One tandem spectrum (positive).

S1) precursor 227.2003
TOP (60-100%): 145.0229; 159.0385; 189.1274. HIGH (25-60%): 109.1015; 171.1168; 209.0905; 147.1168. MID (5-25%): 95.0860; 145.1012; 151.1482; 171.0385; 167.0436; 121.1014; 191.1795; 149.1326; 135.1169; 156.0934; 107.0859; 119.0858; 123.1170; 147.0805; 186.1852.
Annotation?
Likely formula C14H26O2 ([M+H]+, ion C14H27O2+). Much of the strong signal is not assigned to this ion. Retention 9.7 min.

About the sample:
Study organism: Lingulodinium
MS platform: Q Exactive
Setting: coastal pier, red tide bloom
Material: seawater dissolved organic matter (PPL extracted)
Method: positive mode
Title: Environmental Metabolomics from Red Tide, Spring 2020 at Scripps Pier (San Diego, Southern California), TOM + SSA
